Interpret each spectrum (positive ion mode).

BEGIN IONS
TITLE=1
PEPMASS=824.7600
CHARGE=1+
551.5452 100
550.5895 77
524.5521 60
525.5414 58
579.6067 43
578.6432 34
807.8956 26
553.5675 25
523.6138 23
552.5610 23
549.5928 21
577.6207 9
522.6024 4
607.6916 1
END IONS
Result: Ion formula probably C51H100NO6+. What was isolated is the M+2 isotope of that ion. Retention 27.8 min.

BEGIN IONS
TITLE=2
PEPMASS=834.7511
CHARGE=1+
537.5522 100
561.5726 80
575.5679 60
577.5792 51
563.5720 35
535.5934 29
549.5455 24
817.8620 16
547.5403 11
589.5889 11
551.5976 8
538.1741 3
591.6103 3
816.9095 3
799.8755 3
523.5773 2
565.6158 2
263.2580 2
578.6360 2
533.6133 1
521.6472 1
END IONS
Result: Composition C52H100NO6+; not identified further. This scan alone may not settle the call. Retention 27.6 min.

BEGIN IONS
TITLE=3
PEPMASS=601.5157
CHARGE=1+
601.5177 100 precursor
95.0851 41 C7H11+
109.1008 29 C8H13+
135.1166 22 C10H15+
121.1009 21 C9H13+
263.2364 20 C18H31O+
123.1165 18 C9H15+
265.2520 16 C18H33O+
97.1007 14 C7H13+
149.1322 13 C11H17+
93.0694 10 C7H9+
107.0852 10 C8H11+
137.1323 9 C10H17+
163.1478 9 C12H19+
247.2416 8 C18H31+
111.1165 7 C8H15+
133.1009 7 C10H13+
245.2260 6 C18H29+
151.1478 6 C11H19+
161.1322 6 C12H17+
175.1478 6 C13H19+
147.1166 6 C11H15+
545.4926 5 C36H65O3+ (C3H4O lost)
165.1635 4 C12H21+
119.0852 4 C9H11+
527.4815 4 C36H63O2+ (C3H6O2 lost)
153.1270 3 C10H17O+
177.1634 3 C13H21+
END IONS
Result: C39H69O4+; most likely C39H70O5 as [M+H-H2O]+. No structure assigned. (p = 0.85). Retention 27.8 min.

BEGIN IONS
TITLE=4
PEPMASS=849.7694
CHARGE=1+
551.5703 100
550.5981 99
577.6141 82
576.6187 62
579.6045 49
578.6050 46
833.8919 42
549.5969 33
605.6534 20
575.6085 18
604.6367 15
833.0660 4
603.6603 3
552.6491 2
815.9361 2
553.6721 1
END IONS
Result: Ion formula probably C53H102NO6+. What was isolated is the M+1 isotope of that ion. Retention 27.7 min.

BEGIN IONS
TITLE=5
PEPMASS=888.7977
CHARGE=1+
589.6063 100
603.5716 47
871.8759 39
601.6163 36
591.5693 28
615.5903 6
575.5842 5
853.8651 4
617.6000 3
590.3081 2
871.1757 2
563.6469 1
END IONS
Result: Composition C56H106NO6+; not identified further. This scan alone may not settle the call. Much of the strong signal is not assigned to this ion. Retention 28.0 min.

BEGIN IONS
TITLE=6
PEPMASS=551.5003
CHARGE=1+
551.5026 100 precursor
95.0851 33 C7H11+
109.1008 25 C8H13+
239.2365 24 C16H31O+
123.1165 15 C9H15+
97.1007 11 C7H13+
137.1322 7 C10H17+
221.2258 5 C16H29+
111.1165 4 C8H15+
151.1478 3 C11H19+
125.1322 2 C9H17+
165.1636 2 C12H21+
240.2401 1
139.1476 1
179.1793 1
313.2722 1
99.0800 1
96.0885 1
257.2469 1
110.1046 1
211.2048 1
END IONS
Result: Composition C35H67O4+; not identified further. Class: Glycerolipids. (p = 1.00). Retention 28.3 min.

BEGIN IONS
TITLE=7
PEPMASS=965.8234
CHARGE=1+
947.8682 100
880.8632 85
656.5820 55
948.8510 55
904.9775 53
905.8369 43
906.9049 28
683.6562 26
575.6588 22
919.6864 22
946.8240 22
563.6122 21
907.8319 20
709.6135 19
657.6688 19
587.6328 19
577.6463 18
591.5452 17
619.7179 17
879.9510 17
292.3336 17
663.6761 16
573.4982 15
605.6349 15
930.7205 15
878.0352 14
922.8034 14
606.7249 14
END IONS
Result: Ion formula probably C61H109N2O6+. This ion alone may not settle the call. Retention 27.7 min.

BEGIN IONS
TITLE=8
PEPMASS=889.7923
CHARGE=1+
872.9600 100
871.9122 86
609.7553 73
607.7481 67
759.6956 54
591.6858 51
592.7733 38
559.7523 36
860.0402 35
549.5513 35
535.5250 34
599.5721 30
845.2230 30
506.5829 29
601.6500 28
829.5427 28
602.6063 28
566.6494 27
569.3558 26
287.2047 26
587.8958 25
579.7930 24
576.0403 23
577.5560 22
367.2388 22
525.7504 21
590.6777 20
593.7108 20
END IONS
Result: Composition C55H105N2O6+; not identified further. This ion alone may not settle the call. Retention 27.8 min.

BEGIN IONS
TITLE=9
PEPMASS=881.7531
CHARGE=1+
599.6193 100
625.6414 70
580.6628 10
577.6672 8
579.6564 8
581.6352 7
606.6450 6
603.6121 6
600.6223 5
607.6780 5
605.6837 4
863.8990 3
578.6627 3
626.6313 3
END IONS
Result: Composition C55H102NaO6+; not identified further. This scan alone may not settle the call. Retention 28.2 min.

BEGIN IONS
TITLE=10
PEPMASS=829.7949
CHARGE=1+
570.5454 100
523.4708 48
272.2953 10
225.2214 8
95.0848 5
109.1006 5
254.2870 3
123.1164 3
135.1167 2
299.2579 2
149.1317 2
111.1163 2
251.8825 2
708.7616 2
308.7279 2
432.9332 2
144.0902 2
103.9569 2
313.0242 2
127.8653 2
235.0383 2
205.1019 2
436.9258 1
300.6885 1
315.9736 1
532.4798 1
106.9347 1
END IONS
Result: Low-mass fragments fit 109.1006 C8H13+, 95.0848 C7H11+. Formula: undetermined. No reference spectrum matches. Retention 27.7 min.

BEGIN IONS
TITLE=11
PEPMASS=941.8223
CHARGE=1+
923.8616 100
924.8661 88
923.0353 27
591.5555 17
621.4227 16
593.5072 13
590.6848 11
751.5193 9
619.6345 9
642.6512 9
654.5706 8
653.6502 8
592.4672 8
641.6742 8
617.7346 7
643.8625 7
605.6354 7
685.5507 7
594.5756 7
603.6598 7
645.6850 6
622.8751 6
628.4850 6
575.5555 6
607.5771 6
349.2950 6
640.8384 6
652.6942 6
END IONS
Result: Composition C59H109N2O6+; not identified further. This ion alone may not settle the call. Retention 27.8 min.

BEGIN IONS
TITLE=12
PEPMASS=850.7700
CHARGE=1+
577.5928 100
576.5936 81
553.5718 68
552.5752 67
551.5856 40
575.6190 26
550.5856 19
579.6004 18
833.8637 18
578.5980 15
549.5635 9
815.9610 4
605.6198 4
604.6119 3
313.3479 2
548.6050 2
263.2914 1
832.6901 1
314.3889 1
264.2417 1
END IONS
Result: Ion formula probably C53H102NO6+. What was isolated is the M+2 isotope of that ion. Retention 27.9 min.

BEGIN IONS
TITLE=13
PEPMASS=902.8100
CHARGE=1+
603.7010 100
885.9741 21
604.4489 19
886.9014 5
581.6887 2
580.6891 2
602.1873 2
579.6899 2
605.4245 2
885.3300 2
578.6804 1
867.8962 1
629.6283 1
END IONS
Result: Ion formula probably C57H108NO6+. This scan alone may not settle the call. Retention 28.2 min.

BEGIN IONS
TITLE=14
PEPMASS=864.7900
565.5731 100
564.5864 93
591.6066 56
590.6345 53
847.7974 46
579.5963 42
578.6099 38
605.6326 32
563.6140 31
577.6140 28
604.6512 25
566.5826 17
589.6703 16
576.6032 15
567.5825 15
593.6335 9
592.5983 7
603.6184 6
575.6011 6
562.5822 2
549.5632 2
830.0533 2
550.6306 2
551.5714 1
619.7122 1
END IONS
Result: Composition C54H104NO6+; not identified further. What was isolated is the M+2 isotope of that ion. Retention 28.0 min.

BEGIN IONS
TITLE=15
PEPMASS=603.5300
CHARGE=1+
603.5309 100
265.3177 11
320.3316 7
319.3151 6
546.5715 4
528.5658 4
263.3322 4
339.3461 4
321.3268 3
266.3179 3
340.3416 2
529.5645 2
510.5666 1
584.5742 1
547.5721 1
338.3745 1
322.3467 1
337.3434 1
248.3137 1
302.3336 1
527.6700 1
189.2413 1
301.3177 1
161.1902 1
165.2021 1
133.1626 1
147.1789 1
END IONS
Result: Composition C39H71O4+; not identified further. This scan alone may not settle the call. Retention 27.8 min.

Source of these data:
MS platform: LTQ Velos ETD
This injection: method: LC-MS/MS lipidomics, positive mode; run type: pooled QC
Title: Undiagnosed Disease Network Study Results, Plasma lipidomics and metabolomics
